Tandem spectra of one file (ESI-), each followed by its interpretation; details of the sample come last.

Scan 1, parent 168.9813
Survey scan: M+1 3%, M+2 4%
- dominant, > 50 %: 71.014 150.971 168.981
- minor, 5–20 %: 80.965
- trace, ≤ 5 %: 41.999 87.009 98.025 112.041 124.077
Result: [M-H]- of C3H6O6S, probably 3-sulfolactic acid, O=C(O)C(O)CS(=O)(=O)O. RT = 4.4 min CE 30.
Structure candidates for C3H6O6S [M-H]-, most likely first: 3-sulfolactic acid, O=C(O)C(O)CS(=O)(=O)O (76%); something else (24%)
Peaks: 168.981 = precursor; 150.971 = C3H3O5S-; 80.965 = HO3S-; 71.014 = C3H3O2-

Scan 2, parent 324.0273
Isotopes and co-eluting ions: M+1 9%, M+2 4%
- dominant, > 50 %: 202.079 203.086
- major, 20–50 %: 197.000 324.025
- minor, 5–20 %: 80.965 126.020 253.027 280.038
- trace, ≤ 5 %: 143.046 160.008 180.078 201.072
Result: Composition C10H11N3NaO6S-; not identified further. Another ion of the same compound would help confirm this. Much of the strong signal is not assigned to this ion. RT = 4.5 min CE 30.

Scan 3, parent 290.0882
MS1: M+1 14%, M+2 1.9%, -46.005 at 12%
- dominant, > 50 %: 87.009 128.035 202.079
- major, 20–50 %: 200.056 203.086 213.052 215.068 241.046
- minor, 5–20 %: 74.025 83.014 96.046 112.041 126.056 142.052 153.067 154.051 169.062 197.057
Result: Tentative composition C11H16NO8-. RT = 4.3 min CE 30.
Peaks: 200.056 = C8H10NO5-; 154.051 = C7H8NO3-; 142.052 = C6H8NO3-; 128.035 = C5H6NO3-; 126.056 = C6H8NO2-; 112.041 = C5H6NO2-; 96.046 = C5H6NO-; 87.009 = C3H3O3-; 83.014 = C4H3O2-; 74.025 = C2H4NO2-

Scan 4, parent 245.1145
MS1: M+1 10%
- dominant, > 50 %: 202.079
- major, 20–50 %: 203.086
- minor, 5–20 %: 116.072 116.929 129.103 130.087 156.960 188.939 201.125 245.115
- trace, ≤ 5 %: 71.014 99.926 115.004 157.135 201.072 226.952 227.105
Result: Tentative composition C10H17N2O5-. The call may need more than this one scan. Much of the strong signal is not assigned to this ion. RT = 4.5 min CE 30.

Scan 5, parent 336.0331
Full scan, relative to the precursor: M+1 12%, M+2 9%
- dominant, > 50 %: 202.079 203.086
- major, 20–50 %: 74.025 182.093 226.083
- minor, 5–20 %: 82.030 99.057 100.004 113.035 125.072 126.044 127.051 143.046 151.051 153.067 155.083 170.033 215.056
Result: Fragments with one fitting formula: 127.051 C5H7N2O2-, 113.035 C4H5N2O2-, 100.004 C3H2NO3-, 99.057 C4H7N2O-, 82.030 C4H4NO-, 74.025 C2H4NO2-. Possible markers: 74.025 (glycinate). RT = 4.4 min CE 30.

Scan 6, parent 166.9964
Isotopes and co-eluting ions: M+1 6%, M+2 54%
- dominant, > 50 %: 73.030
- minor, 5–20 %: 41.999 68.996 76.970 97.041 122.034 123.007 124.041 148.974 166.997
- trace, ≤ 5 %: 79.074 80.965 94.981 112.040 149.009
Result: Tentative composition C5H4NaO5-. Another ion of the same compound would help confirm this. Much of the strong signal is not assigned to this ion. RT = 4.3 min CE 30.

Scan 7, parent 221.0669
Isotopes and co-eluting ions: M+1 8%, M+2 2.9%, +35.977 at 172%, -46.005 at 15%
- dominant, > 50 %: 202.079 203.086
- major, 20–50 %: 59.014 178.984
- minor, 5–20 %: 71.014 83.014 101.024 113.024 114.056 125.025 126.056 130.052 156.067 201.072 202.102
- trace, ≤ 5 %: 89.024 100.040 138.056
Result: Tentative composition C8H13O7-. Much of the strong signal is not assigned to this ion. RT = 4.4 min CE 30.

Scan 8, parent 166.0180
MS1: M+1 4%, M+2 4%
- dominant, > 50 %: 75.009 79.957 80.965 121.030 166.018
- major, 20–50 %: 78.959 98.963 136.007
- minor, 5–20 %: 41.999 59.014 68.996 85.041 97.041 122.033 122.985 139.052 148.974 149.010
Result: Ion C4H8NO4S-, likely [M-H]- of C4H9NO4S; structure open. RT = 4.4 min CE 30.
Structure candidates for C4H9NO4S [M-H]-, most likely first: N-Acetyltaurine, CC(=O)NCCS(=O)(=O)O (29%); O=S(=O)(O)OCCN1CC1 (in silico) (3%); something else (68%)
Peaks: 166.018 = precursor; 136.007 = C3H6NO3S-; 80.965 = HO3S-; 75.009 = C2H3O3-; 59.014 = C2H3O2-; 41.999 = CNO-

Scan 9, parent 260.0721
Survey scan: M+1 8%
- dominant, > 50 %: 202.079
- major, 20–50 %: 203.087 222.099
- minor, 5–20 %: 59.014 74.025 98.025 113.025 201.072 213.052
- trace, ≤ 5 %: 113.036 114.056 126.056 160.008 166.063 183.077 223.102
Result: Fragments with one fitting formula: 98.025 C4H4NO2-, 74.025 C2H4NO2-, 59.014 C2H3O2-. RT = 4.4 min CE 30.

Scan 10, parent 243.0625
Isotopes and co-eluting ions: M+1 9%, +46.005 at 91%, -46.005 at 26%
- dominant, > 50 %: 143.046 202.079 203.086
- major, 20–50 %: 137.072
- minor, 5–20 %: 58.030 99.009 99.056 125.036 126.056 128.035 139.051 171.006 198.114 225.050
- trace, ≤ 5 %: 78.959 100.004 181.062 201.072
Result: Composition C9H11N2O6-; not identified further. Likely class: Carboxylic acids and derivatives. RT = 4.4 min CE 30.
Peaks: 181.062 = C8H9N2O3-; 143.046 = C5H7N2O3-; 139.051 = C6H7N2O2-; 137.072 = C7H9N2O-; 128.035 = C5H6NO3-; 126.056 = C6H8NO2-; 125.036 = C5H5N2O2-; 100.004 = C3H2NO3-; 99.056 = C4H7N2O-; 99.009 = C4H3O3-; 58.030 = C2H4NO-

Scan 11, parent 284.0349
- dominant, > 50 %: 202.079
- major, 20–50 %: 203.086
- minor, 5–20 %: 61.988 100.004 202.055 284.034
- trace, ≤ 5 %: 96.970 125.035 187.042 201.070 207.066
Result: Composition C10H10N3O5S-; not identified further. Another ion of the same compound would help confirm this. Much of the strong signal is not assigned to this ion. The spectrum may be mixed. RT = 4.4 min CE 30.

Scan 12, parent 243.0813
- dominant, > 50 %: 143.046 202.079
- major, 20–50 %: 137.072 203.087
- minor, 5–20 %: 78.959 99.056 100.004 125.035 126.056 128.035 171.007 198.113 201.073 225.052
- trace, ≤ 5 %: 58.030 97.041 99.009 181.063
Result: Tentative composition C9H12N3O5-. The selected precursor is its M+1 isotope peak. The spectrum may be mixed. RT = 4.4 min CE 30.

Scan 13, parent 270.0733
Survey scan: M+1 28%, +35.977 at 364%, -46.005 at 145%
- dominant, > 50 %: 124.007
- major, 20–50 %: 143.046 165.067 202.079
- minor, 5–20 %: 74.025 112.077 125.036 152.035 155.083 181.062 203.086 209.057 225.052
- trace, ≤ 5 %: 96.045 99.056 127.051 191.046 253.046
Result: Mass differences fit CH3NO to 225.052. Fragments with one fitting formula: 155.083 C7H11N2O2-, 143.046 C5H7N2O3-, 125.036 C5H5N2O2-, 112.077 C6H10NO-, 74.025 C2H4NO2-. RT = 4.2 min CE 30.

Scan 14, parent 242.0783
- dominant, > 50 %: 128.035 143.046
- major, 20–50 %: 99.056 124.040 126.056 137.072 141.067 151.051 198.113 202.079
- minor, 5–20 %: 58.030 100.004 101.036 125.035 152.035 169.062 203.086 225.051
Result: Tentative composition C9H12N3O5-. The spectrum may be mixed. RT = 4.4 min CE 30.
Peaks: 225.051 = C9H9N2O5-; 169.062 = C7H9N2O3-; 152.035 = C7H6NO3-; 151.051 = C7H7N2O2-; 143.046 = C5H7N2O3-; 141.067 = C6H9N2O2-; 137.072 = C7H9N2O-; 128.035 = C5H6NO3-; 126.056 = C6H8NO2-; 125.035 = C5H5N2O2-; 124.040 = C6H6NO2-; 101.036 = C3H5N2O2-; 100.004 = C3H2NO3-; 99.056 = C4H7N2O-; 58.030 = C2H4NO-

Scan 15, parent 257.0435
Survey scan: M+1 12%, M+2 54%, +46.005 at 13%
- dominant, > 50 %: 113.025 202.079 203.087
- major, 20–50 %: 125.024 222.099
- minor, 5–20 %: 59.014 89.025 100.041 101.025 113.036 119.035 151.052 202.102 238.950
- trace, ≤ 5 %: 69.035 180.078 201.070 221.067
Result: Fragments with one fitting formula: 125.024 C6H5O3-, 119.035 C4H7O4-, 113.036 C4H5N2O2-, 113.025 C5H5O3-, 101.025 C4H5O3-, 89.025 C3H5O3-, 59.014 C2H3O2-. Possible markers: 113.025 (hexuronic acid or hexose fragment). RT = 4.4 min CE 30.

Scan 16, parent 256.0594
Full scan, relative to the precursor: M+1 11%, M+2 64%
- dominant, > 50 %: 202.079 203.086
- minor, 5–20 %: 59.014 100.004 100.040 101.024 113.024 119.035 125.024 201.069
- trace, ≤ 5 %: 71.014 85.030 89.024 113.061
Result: Tentative composition C8H15ClNO6-. Another ion of the same compound would help confirm this. RT = 4.3 min CE 30.

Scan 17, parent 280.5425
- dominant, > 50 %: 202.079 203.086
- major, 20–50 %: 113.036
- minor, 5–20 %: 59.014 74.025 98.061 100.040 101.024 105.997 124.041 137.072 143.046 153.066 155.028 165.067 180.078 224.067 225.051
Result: Fragments with one fitting formula: 74.025 C2H4NO2-, 59.014 C2H3O2-. The spectrum may be mixed. RT = 4.5 min CE 30.

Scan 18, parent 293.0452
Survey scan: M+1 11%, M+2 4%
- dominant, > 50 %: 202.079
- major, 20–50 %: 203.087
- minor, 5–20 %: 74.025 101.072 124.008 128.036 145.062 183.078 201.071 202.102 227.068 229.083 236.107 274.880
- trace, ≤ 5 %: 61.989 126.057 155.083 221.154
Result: Fragments with one fitting formula: 145.062 C5H9N2O3-, 128.036 C5H6NO3-, 101.072 C4H9N2O-, 74.025 C2H4NO2-. RT = 4.3 min CE 30.

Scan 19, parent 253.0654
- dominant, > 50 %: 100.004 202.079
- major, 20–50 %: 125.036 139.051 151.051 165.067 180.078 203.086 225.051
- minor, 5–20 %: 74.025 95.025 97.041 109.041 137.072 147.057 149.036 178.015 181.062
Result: Fragments with one fitting formula: 139.051 C6H7N2O2-, 137.072 C7H9N2O-, 125.036 C5H5N2O2-, 100.004 C3H2NO3-, 97.041 C4H5N2O-, 95.025 C4H3N2O-, 74.025 C2H4NO2-. Possible markers: 74.025 (glycinate). The spectrum may be mixed. RT = 4.3 min CE 30.

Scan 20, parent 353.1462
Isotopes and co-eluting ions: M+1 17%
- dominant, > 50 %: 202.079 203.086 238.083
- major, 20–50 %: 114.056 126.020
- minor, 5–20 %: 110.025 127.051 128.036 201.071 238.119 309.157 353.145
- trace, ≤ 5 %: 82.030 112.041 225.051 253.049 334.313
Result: Fragments with one fitting formula: 128.036 C5H6NO3-, 127.051 C5H7N2O2-, 126.020 C5H4NO3-, 114.056 C5H8NO2-, 110.025 C5H4NO2-. RT = 4.3 min CE 30.

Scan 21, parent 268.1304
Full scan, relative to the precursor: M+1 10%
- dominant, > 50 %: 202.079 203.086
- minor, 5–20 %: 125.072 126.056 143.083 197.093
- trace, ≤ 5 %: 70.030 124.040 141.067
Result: Fragments with one fitting formula: 143.083 C6H11N2O2-, 126.056 C6H8NO2-, 125.072 C6H9N2O-. RT = 4.5 min CE 30.

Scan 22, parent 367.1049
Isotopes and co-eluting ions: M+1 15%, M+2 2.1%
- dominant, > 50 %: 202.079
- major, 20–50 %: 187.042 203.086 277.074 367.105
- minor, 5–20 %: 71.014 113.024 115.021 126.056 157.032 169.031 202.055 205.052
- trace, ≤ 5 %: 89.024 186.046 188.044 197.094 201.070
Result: Mass differences fit C6H10O5 to 205.052, C6H12O6 to 187.042. Fragments with one fitting formula: 126.056 C6H8NO2-, 113.024 C5H5O3-, 71.014 C3H3O2-. Possible markers: 113.024 (hexuronic acid or hexose fragment). RT = 4.5 min CE 30.

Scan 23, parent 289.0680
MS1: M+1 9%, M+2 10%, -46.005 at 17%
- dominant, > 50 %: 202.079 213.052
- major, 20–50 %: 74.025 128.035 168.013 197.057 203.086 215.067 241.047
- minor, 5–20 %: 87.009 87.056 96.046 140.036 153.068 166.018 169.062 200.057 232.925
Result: Composition C10H13N2O8-; not identified further. Another ion of the same compound would help confirm this. RT = 4.4 min CE 30.
Peaks: 241.047 = C9H9N2O6-; 215.067 = C8H11N2O5-; 213.052 = C8H9N2O5-; 200.057 = C8H10NO5-; 197.057 = C8H9N2O4-; 169.062 = C7H9N2O3-; 153.068 = C7H9N2O2-; 140.036 = C6H6NO3-; 128.035 = C5H6NO3-; 96.046 = C5H6NO-; 87.056 = C3H7N2O-; 87.009 = C3H3O3-; 74.025 = C2H4NO2-

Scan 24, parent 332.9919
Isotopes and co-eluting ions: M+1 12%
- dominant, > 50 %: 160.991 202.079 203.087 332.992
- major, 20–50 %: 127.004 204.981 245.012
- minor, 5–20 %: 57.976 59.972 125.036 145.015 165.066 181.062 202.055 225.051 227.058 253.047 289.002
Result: Mass differences fit CO2 to 289.002. Fragments with one fitting formula: 145.015 C5H5O5-, 127.004 C5H3O4-, 125.036 C5H5N2O2-. RT = 4.2 min CE 30.

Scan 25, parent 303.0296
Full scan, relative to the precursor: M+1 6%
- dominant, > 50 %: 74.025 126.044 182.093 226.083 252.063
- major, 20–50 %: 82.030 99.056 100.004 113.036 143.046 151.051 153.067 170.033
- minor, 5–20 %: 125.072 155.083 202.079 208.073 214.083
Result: Fragments with one fitting formula: 153.067 C7H9N2O2-, 143.046 C5H7N2O3-, 125.072 C6H9N2O-, 113.036 C4H5N2O2-, 100.004 C3H2NO3-, 99.056 C4H7N2O-, 82.030 C4H4NO-, 74.025 C2H4NO2-. Possible markers: 74.025 (glycinate). RT = 4.2 min CE 30.

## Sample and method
MS platform: Thermo Orbitrap Exploris 120
Preparation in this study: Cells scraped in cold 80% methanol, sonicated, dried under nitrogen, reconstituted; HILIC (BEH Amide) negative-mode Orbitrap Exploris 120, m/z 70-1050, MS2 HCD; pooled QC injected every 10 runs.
Run type: pooled QC
Sample: chromatography: HILIC; ACQUITY UPLC BEH Amide (150 x 2.1 mm, 1.7 μm); material: Tumor cells
Dataset: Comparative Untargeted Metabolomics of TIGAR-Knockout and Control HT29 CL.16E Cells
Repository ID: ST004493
